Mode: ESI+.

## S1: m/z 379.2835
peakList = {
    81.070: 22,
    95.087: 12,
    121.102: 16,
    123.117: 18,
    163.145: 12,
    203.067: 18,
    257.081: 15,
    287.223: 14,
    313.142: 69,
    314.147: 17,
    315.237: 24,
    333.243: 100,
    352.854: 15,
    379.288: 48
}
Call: Best ion formula, uncertain: C23H39O4+. RT = 574 s

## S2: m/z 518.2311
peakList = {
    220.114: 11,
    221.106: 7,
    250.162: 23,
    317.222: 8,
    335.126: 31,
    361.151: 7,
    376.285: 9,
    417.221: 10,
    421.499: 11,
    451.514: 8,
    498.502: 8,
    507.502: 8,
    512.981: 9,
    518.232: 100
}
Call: Best ion formula, uncertain: C32H33NNaO4+. This ion alone may not settle the call. RT = 574 s

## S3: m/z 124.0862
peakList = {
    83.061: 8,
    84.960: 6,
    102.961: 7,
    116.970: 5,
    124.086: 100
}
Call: Best ion formula, uncertain: C6H10N3+. RT = 575 s

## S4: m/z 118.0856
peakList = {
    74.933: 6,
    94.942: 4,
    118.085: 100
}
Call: Best ion formula, uncertain: C5H12NO2+. RT = 581 s

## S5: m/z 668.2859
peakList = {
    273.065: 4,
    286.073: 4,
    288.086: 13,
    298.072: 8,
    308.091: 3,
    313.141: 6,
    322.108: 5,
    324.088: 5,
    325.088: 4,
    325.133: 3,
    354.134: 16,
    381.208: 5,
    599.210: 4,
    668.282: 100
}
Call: Likely formula C39H41NO9 ([M+H]+, ion C39H42NO9+). Class: Quinolines and derivatives. A better scan would help confirm this. RT = 581 s.
Structure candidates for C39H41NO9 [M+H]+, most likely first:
  C=CC(C)(C)c1cc2c(O)c3c(c(C(C)(C)C=C)c2oc1=O)OC(C)(C)CC3c1c(OC)cc(O)c2c(=O)c3ccc(O)c(OC)c3[nH]c12 (15%)
  other (85%)
Peak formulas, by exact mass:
  288.086: C15H14NO5+
  298.072: C16H12NO5+
  308.091: C18H14NO4+
  313.141: C19H21O4+
  322.108: C19H16NO4+
  324.088: C18H14NO5+
  354.134: C20H20NO5+
  668.282: C39H42NO9+ (precursor)

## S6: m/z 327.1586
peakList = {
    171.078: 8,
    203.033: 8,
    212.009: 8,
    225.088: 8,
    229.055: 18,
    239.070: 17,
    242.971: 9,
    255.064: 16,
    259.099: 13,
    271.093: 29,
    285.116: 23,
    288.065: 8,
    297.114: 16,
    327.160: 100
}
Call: Likely formula C20H22O4 ([M+H]+, ion C20H23O4+). RT = 583 s

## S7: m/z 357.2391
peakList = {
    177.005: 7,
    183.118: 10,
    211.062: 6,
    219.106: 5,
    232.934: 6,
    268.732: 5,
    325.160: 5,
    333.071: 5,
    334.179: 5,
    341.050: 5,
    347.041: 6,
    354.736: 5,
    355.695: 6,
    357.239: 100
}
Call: The ion is C21H34NaO3+. This ion alone may not settle the call. RT = 583 s

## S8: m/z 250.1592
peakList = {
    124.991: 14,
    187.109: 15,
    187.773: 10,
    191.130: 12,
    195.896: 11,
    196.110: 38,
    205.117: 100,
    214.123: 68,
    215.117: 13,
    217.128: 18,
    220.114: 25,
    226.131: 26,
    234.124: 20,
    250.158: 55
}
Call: Best ion formula, uncertain: C18H20N+. A better scan would help confirm this. Some main peaks are unassigned, so the spectrum may be mixed. RT = 584 s

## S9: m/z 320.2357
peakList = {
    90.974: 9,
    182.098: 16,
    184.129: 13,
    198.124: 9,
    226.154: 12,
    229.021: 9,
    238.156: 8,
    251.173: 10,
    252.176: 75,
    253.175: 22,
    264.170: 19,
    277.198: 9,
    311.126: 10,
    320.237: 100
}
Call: Best ion formula, uncertain: C23H30N+. A better scan would help confirm this. RT = 589 s

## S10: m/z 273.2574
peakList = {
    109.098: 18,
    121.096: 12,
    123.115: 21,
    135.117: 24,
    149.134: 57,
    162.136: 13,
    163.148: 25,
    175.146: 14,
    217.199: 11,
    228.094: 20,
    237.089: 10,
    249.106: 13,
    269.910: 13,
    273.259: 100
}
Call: The ion is C20H33+. RT = 590 s

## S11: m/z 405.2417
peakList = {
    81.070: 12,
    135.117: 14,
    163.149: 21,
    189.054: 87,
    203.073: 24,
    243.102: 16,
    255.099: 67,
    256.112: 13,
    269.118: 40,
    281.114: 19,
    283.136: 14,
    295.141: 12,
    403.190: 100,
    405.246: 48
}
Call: Small ions: 163.149 C12H19+, 135.117 C10H15+, 81.070 C6H9+. No formula scored well. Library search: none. RT = 591 s

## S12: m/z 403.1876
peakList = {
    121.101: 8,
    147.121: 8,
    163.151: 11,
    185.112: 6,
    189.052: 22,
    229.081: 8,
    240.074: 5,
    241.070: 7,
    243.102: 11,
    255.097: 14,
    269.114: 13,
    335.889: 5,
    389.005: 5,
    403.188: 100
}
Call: Best ion formula, uncertain: C24H28NaO4+. This ion alone may not settle the call. RT = 594 s

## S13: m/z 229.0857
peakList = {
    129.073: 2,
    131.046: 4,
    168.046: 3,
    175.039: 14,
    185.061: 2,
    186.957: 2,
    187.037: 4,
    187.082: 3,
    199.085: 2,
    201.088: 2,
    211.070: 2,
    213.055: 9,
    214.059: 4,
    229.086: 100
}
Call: The ion is C14H13O3+. RT = 599 s

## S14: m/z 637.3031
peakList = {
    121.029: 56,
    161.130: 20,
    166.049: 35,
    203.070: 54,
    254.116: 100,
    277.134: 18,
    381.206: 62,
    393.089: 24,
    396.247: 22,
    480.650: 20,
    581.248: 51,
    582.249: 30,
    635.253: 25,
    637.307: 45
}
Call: Best ion formula, uncertain: C23H46N6NaO13+. A better scan would help confirm this. RT = 602 s.
Structure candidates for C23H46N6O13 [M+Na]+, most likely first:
  Neomycin, NCC1OC(OC2C(CO)OC(OC3C(O)C(N)CC(N)C3OC3OC(CN)C(O)C(O)C3N)C2O)C(N)C(O)C1O (18%)
  other (82%)
Peak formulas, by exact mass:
  121.029: C7H5O2+
  203.070: C12H11O3+
  277.134: C18H17N2O+
  393.089: C10H18N4NaO11+
  637.307: C23H46N6NaO13+ (precursor)

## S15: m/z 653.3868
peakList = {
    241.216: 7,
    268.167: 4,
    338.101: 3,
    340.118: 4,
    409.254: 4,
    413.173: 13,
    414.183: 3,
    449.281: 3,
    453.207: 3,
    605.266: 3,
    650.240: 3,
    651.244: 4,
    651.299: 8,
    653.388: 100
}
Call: The ion is C33H58NaO11+. A better scan would help confirm this. RT = 603 s

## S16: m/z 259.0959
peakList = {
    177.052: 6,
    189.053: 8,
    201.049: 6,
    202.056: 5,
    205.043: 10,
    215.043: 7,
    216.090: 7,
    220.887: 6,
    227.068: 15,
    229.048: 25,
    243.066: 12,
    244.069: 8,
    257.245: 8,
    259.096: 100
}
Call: The ion is C15H15O4+. RT = 606 s

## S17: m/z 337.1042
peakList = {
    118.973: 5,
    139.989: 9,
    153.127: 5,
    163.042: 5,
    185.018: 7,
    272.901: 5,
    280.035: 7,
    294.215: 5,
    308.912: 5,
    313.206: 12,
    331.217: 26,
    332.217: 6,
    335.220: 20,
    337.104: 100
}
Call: Best ion formula, uncertain: C18H18NaO5+. RT = 607 s

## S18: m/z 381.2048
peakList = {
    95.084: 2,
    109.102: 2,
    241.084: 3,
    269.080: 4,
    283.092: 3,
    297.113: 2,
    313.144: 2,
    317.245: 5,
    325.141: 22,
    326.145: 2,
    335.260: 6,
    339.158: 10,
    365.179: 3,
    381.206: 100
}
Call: Tentatively Clausarin, C=CC(C)(C)c1cc2c(O)c3c(c(C(C)(C)C=C)c2oc1=O)OC(C)(C)C=C3 or a related isomer (C24H28O4, [M+H]+). RT = 609 s.
Structure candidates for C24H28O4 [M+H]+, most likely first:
  Clausarin, C=CC(C)(C)c1cc2c(O)c3c(c(C(C)(C)C=C)c2oc1=O)OC(C)(C)C=C3 (43%)
  other (57%)
Peak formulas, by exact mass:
  95.084: C7H11+
  109.102: C8H13+
  241.084: C15H13O3+
  269.080: C16H13O4+
  297.113: C18H17O4+
  313.144: C19H21O4+
  325.141: C20H21O4+
  339.158: C21H23O4+
  381.206: C24H29O4+ (precursor)

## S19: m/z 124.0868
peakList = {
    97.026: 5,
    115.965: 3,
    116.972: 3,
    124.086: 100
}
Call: The ion is C6H10N3+. A better scan would help confirm this. RT = 610 s

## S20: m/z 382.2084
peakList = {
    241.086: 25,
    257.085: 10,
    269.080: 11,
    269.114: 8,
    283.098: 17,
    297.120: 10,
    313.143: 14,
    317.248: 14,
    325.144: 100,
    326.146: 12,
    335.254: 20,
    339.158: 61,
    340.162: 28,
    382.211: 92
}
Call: Tentatively Clausarin, C=CC(C)(C)c1cc2c(O)c3c(c(C(C)(C)C=C)c2oc1=O)OC(C)(C)C=C3 (C24H28O4, [M+H]+). What was isolated is the M+1 isotope of that ion. RT = 610 s

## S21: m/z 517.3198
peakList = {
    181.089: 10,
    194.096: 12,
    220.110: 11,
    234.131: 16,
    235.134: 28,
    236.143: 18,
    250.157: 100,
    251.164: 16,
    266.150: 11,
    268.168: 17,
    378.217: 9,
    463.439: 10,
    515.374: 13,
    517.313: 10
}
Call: Likely formula C36H40N2O ([M+H]+, ion C36H41N2O+). A better scan would help confirm this. RT = 610 s.
Peak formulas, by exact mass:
  194.096: C14H12N+
  220.110: C16H14N+
  236.143: C17H18N+
  250.157: C18H20N+
  268.168: C18H22NO+

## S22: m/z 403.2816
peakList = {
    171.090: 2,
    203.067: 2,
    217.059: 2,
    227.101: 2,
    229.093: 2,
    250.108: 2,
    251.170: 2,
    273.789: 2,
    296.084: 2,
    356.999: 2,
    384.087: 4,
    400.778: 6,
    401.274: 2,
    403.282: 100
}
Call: Best ion formula, uncertain: C23H40NaO4+. This ion alone may not settle the call. RT = 610 s

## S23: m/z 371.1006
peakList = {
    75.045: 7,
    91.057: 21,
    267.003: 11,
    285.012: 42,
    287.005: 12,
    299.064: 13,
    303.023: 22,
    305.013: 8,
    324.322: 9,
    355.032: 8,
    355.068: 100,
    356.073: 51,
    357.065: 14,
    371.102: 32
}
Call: Likely siloxane background ion. RT = 614 s

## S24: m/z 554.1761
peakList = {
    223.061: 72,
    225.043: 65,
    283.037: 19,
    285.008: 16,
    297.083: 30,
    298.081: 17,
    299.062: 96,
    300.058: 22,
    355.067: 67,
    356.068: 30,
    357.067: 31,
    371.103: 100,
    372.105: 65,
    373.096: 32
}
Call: Likely siloxane background ion. RT = 615 s

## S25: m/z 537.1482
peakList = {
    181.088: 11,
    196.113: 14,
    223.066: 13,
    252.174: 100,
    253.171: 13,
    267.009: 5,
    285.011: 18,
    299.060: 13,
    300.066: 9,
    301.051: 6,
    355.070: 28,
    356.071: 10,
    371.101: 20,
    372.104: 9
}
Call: Likely siloxane background ion. RT = 615 s

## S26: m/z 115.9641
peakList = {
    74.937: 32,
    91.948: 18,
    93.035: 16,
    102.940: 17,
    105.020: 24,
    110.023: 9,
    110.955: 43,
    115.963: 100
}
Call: Likely inorganic or metal-containing ion. RT = 618 s

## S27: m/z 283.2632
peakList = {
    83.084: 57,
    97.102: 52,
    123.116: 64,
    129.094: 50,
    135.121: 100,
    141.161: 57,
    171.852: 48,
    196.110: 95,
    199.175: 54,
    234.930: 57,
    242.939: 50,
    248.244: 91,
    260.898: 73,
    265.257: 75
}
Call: Best ion formula, uncertain: C18H35O2+. Some main peaks are unassigned, so the spectrum may be mixed. RT = 618 s

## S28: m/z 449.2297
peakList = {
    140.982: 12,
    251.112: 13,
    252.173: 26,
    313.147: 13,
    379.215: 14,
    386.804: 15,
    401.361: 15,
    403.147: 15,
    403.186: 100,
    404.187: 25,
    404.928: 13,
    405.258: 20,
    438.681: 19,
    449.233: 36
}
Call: Best ion formula, uncertain: C26H34NaO5+. A better scan would help confirm this. Some main peaks are unassigned, so the spectrum may be mixed. RT = 620 s

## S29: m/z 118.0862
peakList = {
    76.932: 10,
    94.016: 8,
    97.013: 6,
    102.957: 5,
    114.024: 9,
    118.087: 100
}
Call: Best ion formula, uncertain: C5H12NO2+. RT = 621 s

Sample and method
Organism: Citrus sinensis
Acquired on: maXis 4G
Preparation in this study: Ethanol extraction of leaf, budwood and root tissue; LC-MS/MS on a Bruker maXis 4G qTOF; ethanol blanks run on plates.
This injection: material: Roots; disease rating: 1; extract: ethanol; genotype: rootstock Swingle; strain: Hamlin scion; health: Survivor; setting: orchard grove
Title: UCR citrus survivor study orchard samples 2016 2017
